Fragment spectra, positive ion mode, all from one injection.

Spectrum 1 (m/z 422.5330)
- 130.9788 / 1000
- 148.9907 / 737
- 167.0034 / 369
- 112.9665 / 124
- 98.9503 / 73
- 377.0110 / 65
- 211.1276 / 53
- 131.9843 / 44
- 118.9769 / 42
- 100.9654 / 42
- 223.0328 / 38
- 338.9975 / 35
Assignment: Likely inorganic or metal-containing ion. RT = 3 s

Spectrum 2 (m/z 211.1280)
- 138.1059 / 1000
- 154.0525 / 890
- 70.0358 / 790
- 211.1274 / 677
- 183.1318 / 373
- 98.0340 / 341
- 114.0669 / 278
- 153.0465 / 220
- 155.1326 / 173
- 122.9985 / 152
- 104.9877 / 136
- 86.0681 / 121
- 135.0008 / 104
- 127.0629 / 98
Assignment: Mass differences fit CO to 183.1318. RT = 3 s

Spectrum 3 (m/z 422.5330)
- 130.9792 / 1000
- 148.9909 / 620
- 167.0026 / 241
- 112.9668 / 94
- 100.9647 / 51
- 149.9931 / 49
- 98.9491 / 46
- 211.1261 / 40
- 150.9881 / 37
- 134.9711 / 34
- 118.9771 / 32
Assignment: Likely inorganic or metal-containing ion. RT = 4 s

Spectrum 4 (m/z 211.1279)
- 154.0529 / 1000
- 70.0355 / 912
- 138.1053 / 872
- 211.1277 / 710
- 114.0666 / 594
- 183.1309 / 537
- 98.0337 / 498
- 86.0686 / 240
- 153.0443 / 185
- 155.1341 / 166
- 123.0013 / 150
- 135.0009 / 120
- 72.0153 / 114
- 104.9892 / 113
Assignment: No confident match or formula. RT = 5 s

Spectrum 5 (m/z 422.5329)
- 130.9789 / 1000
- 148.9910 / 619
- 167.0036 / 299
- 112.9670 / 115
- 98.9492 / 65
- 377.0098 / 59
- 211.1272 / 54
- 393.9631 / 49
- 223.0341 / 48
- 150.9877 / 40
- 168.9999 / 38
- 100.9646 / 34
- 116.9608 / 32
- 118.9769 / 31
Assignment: Likely inorganic or metal-containing ion. RT = 6 s

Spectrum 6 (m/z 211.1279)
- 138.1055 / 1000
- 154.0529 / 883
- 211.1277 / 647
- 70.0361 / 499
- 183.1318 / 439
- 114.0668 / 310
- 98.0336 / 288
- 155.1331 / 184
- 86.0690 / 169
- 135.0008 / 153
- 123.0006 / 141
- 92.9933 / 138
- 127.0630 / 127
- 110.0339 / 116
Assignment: Mass differences fit CO to 183.1318. RT = 7 s

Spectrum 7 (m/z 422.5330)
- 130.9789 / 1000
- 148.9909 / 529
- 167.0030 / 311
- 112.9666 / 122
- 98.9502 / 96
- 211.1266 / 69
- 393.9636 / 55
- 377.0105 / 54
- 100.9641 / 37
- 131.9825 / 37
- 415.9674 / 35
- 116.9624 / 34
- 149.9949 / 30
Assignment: Likely inorganic or metal-containing ion. RT = 7 s

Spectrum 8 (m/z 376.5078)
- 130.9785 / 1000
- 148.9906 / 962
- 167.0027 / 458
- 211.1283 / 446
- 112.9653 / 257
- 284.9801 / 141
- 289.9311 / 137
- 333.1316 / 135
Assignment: Likely inorganic or metal-containing ion. This scan alone may not settle the call. RT = 8 s

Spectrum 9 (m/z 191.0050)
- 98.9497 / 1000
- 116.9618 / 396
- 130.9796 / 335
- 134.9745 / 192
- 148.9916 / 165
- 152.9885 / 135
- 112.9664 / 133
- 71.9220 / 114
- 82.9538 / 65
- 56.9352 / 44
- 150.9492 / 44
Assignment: Likely inorganic or metal-containing ion. RT = 13 s

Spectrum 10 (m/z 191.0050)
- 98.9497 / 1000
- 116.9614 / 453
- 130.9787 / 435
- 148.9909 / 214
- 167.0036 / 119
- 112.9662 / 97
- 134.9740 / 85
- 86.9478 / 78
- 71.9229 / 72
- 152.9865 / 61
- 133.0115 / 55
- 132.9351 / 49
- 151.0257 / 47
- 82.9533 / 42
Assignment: Likely inorganic or metal-containing ion. RT = 14 s

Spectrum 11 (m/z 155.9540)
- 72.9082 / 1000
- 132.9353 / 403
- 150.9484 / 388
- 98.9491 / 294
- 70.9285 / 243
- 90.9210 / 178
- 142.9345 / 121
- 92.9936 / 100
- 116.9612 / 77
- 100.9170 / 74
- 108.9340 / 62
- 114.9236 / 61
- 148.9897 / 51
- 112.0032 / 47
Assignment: Likely inorganic or metal-containing ion. RT = 15 s

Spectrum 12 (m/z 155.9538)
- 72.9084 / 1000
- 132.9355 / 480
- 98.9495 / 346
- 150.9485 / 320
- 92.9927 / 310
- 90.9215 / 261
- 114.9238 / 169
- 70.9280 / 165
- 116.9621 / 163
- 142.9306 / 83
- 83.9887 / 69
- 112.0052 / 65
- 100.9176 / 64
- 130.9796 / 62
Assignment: Likely inorganic or metal-containing ion. RT = 16 s

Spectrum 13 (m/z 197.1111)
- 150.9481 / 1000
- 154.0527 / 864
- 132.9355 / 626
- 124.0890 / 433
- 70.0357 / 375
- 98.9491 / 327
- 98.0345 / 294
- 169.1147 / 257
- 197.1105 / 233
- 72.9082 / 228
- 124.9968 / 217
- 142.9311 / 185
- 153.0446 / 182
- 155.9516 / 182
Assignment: Mass differences fit CO to 169.1147. RT = 19 s

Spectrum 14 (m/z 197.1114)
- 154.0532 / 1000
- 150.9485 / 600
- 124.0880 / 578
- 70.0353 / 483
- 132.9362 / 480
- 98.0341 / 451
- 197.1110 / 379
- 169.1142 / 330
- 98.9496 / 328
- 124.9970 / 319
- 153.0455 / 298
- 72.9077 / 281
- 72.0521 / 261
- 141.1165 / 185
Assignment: Unassigned. RT = 22 s

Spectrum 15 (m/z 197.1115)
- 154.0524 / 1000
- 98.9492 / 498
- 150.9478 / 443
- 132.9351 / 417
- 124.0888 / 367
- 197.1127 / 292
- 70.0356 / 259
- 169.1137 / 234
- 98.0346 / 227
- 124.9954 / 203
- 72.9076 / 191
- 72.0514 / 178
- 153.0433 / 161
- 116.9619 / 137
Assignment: Unknown. RT = 24 s

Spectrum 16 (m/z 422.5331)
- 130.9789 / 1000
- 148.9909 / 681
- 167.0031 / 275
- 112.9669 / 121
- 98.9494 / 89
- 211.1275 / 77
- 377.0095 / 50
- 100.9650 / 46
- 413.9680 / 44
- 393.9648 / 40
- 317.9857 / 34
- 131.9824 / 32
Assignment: Likely inorganic or metal-containing ion. RT = 37 s

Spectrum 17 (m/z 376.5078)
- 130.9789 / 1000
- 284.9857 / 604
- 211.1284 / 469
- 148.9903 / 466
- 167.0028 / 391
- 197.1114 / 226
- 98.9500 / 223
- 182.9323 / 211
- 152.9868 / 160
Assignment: Likely inorganic or metal-containing ion. This scan alone may not settle the call. RT = 37 s

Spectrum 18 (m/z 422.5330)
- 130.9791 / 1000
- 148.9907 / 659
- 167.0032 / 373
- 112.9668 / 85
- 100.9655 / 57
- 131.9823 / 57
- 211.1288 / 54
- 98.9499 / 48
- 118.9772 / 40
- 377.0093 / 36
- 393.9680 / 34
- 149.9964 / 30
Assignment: Likely inorganic or metal-containing ion. RT = 39 s

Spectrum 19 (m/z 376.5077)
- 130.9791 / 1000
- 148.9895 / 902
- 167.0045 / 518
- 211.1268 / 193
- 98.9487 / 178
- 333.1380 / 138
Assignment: Likely inorganic or metal-containing ion. This scan alone may not settle the call. RT = 39 s

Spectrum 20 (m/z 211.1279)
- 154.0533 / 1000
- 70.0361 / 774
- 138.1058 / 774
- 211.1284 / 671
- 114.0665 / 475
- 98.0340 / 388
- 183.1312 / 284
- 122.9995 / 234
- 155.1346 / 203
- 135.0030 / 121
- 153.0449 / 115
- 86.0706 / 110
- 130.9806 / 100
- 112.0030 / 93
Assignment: Not annotated. RT = 39 s

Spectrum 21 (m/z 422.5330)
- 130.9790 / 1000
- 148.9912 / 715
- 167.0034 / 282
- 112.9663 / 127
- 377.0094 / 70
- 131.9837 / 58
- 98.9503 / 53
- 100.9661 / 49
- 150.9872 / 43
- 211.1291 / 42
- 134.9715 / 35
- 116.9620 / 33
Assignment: Likely inorganic or metal-containing ion. RT = 40 s

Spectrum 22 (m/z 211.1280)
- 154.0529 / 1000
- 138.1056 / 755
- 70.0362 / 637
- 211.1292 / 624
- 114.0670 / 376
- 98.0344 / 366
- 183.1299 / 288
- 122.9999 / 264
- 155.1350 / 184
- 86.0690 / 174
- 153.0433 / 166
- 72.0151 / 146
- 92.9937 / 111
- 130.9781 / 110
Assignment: Not annotated. RT = 41 s

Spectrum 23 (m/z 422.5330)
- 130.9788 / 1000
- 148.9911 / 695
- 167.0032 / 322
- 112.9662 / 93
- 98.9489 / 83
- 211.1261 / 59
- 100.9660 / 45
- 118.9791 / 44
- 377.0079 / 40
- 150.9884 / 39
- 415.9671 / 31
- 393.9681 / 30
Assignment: Likely inorganic or metal-containing ion. RT = 43 s

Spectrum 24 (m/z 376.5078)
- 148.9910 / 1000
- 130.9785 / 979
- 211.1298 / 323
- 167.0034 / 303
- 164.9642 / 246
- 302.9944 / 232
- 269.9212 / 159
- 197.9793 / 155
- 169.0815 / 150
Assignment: Likely inorganic or metal-containing ion. This scan alone may not settle the call. RT = 44 s

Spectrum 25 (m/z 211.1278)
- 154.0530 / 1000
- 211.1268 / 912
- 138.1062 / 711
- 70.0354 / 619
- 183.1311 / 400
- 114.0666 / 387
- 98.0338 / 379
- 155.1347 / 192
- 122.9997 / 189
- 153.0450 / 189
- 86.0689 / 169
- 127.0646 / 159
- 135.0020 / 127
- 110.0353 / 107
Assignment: Unassigned. RT = 44 s

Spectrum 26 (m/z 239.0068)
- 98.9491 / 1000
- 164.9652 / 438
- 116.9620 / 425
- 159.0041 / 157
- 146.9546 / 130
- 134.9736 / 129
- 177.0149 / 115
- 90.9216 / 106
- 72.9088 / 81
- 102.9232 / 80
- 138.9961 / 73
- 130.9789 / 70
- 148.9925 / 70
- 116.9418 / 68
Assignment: Likely inorganic or metal-containing ion. RT = 50 s

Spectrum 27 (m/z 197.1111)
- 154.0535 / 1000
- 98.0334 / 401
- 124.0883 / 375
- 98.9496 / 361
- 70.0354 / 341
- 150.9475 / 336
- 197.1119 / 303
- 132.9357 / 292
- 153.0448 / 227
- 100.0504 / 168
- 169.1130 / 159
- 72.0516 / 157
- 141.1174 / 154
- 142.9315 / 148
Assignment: Unassigned. RT = 61 s

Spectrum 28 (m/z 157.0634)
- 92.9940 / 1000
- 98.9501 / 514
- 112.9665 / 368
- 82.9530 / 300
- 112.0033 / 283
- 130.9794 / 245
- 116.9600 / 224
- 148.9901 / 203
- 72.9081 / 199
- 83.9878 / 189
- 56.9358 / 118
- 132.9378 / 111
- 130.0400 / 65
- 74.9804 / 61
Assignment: No annotation. RT = 71 s

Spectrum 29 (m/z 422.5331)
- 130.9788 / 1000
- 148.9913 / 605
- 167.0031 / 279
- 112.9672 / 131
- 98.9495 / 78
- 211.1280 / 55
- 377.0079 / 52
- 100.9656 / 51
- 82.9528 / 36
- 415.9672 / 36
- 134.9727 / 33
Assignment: Likely inorganic or metal-containing ion. RT = 74 s

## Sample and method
Mass spectrometer: impact HD
Run type: pooled QC
Dataset: Human Skin Microbiome Isolates
